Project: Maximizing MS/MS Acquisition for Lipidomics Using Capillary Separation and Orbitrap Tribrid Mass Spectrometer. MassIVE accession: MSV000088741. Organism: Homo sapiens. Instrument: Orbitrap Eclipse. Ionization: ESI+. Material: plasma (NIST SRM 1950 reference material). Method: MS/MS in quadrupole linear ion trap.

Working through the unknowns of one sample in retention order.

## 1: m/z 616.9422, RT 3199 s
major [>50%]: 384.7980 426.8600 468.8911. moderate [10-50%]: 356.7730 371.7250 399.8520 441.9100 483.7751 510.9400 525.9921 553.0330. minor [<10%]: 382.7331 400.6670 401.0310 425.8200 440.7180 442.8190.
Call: Likely inorganic or metal-containing ion. Confidence 0.65.

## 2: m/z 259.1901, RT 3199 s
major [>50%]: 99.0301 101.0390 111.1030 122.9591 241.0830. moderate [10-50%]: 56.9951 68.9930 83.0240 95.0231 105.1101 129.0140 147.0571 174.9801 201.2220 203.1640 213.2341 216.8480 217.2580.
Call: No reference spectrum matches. No formula scored well.

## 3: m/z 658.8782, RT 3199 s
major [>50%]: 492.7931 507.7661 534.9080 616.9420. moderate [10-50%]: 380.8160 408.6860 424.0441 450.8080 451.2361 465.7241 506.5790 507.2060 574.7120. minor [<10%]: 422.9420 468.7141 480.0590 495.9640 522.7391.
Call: Likely inorganic or metal-containing ion. Confidence 0.65.

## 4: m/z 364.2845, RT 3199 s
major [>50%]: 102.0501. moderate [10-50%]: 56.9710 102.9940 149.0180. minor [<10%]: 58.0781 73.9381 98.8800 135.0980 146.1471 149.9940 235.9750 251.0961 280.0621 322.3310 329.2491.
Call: Best ion formula, uncertain: C22H38NO3+. Some main peaks are unassigned, so the spectrum may be mixed.

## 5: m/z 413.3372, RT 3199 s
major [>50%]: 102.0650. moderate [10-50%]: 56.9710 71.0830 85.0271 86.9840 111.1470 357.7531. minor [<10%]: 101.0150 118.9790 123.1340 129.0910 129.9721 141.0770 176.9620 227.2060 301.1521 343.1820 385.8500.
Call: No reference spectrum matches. No formula scored well.

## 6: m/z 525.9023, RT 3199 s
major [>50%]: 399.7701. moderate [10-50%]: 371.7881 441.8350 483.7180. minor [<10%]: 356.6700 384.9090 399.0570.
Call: Likely inorganic or metal-containing ion. Confidence 0.80.

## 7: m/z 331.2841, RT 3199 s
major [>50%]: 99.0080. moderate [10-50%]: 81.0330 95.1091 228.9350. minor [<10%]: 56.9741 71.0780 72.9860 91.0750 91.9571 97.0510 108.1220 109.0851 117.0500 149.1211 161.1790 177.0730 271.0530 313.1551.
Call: Best ion formula, uncertain: C19H39O4+.

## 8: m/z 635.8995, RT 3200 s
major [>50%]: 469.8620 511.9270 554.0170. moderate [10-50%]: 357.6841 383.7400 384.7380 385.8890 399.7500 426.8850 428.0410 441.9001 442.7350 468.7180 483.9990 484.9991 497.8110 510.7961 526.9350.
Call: Likely inorganic or metal-containing ion. Confidence 0.65.

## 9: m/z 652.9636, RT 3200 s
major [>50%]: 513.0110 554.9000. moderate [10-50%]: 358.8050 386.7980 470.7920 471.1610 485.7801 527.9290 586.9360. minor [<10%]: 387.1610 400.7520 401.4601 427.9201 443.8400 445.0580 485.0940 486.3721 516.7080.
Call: Likely inorganic or metal-containing ion. Confidence 0.65.

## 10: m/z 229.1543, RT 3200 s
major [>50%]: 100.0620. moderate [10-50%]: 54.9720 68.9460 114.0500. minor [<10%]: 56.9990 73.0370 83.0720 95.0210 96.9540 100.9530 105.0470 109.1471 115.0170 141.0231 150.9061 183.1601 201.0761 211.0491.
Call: Best ion formula, uncertain: C11H21N2O3+. A better scan would help confirm this. Confidence 0.77.

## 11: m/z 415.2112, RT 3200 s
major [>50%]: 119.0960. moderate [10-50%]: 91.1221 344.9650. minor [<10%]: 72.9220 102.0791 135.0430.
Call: Best ion formula, uncertain: C24H31O6+. A better scan would help confirm this. Some main peaks are unassigned, so the spectrum may be mixed.

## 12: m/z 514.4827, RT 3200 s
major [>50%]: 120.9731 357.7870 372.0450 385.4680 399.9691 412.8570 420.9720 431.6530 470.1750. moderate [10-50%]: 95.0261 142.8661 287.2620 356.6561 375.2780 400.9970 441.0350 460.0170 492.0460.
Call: Best ion formula, uncertain: C31H64NO4+. A better scan would help confirm this. Some main peaks are unassigned, so the spectrum may be mixed.

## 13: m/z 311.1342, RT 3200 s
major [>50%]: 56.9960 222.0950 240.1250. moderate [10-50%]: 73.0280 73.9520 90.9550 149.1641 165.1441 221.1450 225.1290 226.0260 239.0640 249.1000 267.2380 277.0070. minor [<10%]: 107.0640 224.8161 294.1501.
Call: Likely siloxane background ion. A better scan would help confirm this. Confidence 0.93.

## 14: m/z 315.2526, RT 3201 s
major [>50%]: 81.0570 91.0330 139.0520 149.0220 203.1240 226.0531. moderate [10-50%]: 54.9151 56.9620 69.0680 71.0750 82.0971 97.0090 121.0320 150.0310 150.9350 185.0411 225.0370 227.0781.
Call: Best ion formula, uncertain: C18H35O4+. A better scan would help confirm this. Some main peaks are unassigned, so the spectrum may be mixed.

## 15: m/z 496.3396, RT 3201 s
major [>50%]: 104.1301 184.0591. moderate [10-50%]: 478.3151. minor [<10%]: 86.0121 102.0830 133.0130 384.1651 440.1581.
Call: Best ion formula, uncertain: C24H51NO7P+. Confidence 0.85.
Assigned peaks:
- m/z 184.0591 C8H10NO4+
